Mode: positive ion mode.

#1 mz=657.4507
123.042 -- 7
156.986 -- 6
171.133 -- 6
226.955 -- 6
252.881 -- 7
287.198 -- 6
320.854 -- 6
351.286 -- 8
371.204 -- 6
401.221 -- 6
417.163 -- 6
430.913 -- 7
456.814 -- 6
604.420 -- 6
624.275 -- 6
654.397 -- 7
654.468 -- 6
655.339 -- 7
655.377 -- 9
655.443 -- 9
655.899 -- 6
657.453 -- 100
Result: Ion formula probably C34H66NaO10+. Another ion of the same compound would help confirm this. tR 584 s.

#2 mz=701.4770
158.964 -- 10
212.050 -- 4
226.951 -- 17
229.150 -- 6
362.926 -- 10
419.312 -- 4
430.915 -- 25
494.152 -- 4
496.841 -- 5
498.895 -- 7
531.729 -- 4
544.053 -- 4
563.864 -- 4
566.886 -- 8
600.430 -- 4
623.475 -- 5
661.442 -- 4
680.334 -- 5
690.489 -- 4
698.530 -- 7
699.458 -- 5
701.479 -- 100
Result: Ion formula probably C36H70NaO11+. Another ion of the same compound would help confirm this. tR 580 s.

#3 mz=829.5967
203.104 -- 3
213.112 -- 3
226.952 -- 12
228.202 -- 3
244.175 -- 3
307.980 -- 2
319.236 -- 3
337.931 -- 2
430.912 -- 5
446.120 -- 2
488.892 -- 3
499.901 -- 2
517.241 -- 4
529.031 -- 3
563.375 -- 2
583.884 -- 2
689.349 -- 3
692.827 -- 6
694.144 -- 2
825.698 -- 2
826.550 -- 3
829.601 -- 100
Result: Ion formula probably C44H86NaO12+. Another ion of the same compound would help confirm this. tR 709 s.

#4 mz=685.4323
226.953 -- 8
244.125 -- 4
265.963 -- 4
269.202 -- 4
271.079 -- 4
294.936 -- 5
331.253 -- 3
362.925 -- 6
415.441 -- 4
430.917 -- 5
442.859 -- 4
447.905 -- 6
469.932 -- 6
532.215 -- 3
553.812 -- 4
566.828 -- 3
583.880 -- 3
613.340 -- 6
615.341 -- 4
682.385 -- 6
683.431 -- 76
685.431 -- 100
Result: Ion formula probably C42H63NaO4P+. Another ion of the same compound would help confirm this. tR 696 s.

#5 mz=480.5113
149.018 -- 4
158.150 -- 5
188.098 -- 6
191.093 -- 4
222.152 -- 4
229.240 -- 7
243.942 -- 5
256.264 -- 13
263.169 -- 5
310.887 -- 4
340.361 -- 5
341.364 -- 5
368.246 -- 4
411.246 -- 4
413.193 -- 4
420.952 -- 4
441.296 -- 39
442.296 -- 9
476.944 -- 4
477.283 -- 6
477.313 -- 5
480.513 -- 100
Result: Ion formula probably C32H66NO+. The call may need more than this one scan. tR 627 s.

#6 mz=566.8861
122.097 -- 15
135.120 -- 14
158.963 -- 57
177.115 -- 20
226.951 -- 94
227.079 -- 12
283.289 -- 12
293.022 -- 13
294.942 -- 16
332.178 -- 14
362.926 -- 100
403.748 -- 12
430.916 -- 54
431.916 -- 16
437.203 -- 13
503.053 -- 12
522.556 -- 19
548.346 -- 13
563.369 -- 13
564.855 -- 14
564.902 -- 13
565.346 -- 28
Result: Reads as inorganic or metal-containing ion. A better scan would help confirm this. Confidence 0.66. tR 663 s.

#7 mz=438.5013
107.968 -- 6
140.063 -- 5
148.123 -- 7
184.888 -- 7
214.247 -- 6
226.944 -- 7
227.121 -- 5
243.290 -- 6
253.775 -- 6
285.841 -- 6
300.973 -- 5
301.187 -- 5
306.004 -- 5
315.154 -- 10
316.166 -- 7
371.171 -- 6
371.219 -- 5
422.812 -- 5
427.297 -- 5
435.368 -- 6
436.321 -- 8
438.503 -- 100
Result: Ion formula probably C30H64N+. A better scan would help confirm this. tR 635 s.

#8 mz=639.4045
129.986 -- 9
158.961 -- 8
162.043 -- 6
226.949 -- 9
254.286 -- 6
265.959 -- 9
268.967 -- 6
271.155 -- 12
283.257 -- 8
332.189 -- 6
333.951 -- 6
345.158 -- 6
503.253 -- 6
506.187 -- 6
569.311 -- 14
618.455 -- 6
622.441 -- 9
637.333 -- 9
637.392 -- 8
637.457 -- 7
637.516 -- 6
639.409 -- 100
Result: Ion formula probably C33H60NaO10+. A better scan would help confirm this. tR 687 s.

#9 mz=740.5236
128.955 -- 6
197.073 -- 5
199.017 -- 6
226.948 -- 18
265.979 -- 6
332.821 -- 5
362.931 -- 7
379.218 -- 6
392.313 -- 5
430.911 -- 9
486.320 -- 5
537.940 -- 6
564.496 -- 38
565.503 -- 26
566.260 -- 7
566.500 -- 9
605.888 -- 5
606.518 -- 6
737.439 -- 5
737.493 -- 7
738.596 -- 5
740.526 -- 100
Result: Ion formula probably C39H75NNaO10+. Another ion of the same compound would help confirm this. tR 603 s.

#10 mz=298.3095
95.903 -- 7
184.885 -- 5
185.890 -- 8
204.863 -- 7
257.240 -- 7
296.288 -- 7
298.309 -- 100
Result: Ion formula probably C19H40NO+. tR 621 s.

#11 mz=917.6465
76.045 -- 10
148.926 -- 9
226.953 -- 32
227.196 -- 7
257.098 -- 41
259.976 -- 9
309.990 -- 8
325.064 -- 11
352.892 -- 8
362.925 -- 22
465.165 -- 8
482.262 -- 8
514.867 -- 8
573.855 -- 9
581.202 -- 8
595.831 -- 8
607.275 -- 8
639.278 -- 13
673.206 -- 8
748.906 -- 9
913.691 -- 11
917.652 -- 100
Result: Ion formula probably C48H94NaO14+. Another ion of the same compound would help confirm this. tR 700 s.

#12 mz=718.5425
158.962 -- 5
213.187 -- 3
226.952 -- 3
240.266 -- 8 (C16H34N+)
252.267 -- 26 (C17H34N+)
253.271 -- 6
254.250 -- 6 (C16H32NO+)
270.280 -- 29 (C17H36NO+)
271.279 -- 12
272.258 -- 6 (C16H34NO2+)
288.287 -- 5 (C17H38NO2+)
506.495 -- 10 (C33H64NO2+)
507.497 -- 3
524.503 -- 52 (C33H66NO3+)
525.504 -- 20
526.508 -- 6
542.514 -- 100 (C33H68NO4+)
543.517 -- 40
544.520 -- 5
700.529 -- 7 (C39H74NO9+)
701.536 -- 5
718.547 -- 39 (C39H76NO10+ precursor)
Result: Ion formula probably C39H76NO10+. A better scan would help confirm this. Confidence 0.72. tR 605 s.
Ranked candidates for C39H75NO10 [M+H]+: CCCCCCCCCCCCCCCC(O)C(COC1OC(C(=O)O)C(O)C(O)C1O)NC(=O)C(O)CCCCCCCCCCCCC: 0.22; CCCCCCCCCCCCCCCC(O)C(=O)NC(COC1OC(C(=O)O)C(O)C(O)C1O)C(O)CCCCCCCCCCCCC (in silico): 0.03; none of these: 0.75

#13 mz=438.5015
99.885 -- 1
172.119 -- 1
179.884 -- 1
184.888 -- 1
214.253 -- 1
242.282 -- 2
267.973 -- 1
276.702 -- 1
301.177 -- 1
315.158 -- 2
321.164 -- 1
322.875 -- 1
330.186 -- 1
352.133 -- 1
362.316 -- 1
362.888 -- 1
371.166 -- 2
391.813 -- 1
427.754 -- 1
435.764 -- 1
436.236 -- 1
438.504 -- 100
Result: Ion formula probably C30H64N+. A better scan would help confirm this. tR 640 s.

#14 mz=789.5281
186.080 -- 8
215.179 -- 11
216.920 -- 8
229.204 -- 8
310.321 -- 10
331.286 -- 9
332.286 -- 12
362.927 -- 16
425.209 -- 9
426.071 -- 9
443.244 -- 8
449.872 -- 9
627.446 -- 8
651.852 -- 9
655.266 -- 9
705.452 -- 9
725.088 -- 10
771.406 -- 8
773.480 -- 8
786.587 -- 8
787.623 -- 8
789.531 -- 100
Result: Ion formula probably C40H78NaO13+. Another ion of the same compound would help confirm this. tR 569 s.

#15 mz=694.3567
301.221 -- 8 (C14H29N4O3+)
310.290 -- 8
421.232 -- 13
422.242 -- 8
441.303 -- 9
470.251 -- 8
487.225 -- 9
501.231 -- 12
503.245 -- 9
518.304 -- 8
530.229 -- 10
588.326 -- 14
590.346 -- 16
600.336 -- 44
601.339 -- 14
616.319 -- 8
617.333 -- 22
618.350 -- 14
676.348 -- 100 (C40H46N5O5+)
677.353 -- 56
678.355 -- 15
694.358 -- 30 (C40H48N5O6+ precursor)
Result: C40H48N5O6+; most likely C40H47N5O6 as [M+H]+. No structure assigned. A better scan would help confirm this. Confidence 0.78. tR 541 s.

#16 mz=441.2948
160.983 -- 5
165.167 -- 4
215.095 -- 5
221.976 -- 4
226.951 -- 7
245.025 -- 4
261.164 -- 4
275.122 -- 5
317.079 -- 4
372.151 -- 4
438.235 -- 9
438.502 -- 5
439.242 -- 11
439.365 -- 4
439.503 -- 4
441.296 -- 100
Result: Ion formula probably C26H42NaO4+. A better scan would help confirm this. tR 626 s.

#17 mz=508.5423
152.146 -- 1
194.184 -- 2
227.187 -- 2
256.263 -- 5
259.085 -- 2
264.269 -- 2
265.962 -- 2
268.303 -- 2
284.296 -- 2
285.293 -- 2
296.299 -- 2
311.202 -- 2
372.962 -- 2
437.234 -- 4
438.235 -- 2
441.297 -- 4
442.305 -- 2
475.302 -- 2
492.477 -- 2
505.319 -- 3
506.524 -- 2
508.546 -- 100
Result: Ion formula probably C34H70NO+. A better scan would help confirm this. tR 701 s.

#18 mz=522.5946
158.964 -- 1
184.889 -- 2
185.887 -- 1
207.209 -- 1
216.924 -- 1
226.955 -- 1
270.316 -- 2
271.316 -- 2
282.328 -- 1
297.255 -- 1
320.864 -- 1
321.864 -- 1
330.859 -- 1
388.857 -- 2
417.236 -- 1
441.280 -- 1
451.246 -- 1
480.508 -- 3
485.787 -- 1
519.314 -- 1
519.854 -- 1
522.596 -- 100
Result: Ion formula probably C36H76N+. A better scan would help confirm this. tR 626 s.

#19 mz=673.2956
215.098 -- 5
362.926 -- 7
469.926 -- 5
501.393 -- 5
513.363 -- 6
572.305 -- 5
583.268 -- 5
583.727 -- 5
584.258 -- 5
586.153 -- 5
599.261 -- 13
600.265 -- 16 (C37H39NNaO5+)
601.285 -- 6
602.289 -- 6 (C37H41NNaO5+)
627.260 -- 9 (C36H36N4NaO5+)
628.254 -- 8
635.293 -- 5 (C37H39N4O6+)
645.810 -- 5
655.285 -- 13 (C38H40N4NaO5+)
656.273 -- 13 (C38H39N3NaO6+)
671.398 -- 5
673.298 -- 100 (C38H42N4NaO6+ precursor)
Result: C38H42N4NaO6+; most likely C38H42N4O6 as [M+Na]+. No structure assigned. A better scan would help confirm this. Confidence 0.70. tR 593 s.

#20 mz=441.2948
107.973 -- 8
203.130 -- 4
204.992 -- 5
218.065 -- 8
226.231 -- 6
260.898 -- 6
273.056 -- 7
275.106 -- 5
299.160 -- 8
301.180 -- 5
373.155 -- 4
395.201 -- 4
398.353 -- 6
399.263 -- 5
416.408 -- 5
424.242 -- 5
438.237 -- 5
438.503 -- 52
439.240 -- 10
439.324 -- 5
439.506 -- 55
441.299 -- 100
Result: Ion formula probably C26H42NaO4+. A better scan would help confirm this. Much of the strong signal is not assigned to this ion. tR 675 s.

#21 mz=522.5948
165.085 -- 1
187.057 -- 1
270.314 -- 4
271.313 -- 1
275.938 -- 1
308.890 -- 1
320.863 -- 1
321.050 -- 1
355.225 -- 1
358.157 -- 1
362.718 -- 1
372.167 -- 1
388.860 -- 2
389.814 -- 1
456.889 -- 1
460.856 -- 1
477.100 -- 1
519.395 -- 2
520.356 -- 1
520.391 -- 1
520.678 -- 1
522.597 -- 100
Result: Ion formula probably C36H76N+. A better scan would help confirm this. tR 592 s.

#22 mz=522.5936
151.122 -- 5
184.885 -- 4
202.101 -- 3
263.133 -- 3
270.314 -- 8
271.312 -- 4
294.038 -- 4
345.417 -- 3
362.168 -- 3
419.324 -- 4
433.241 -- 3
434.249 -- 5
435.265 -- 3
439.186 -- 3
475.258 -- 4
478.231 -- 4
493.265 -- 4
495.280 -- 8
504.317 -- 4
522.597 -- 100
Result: Ion formula probably C36H76N+. A better scan would help confirm this. tR 531 s.

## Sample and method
Sample origin: Cyanobacteria
Mass spectrometer: maXis
Preparation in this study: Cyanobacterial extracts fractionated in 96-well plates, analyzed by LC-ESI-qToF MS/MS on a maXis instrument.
Run details: method: LC-ESI-qToF MS/MS, maXis
Title: Cyanobacteria
MassIVE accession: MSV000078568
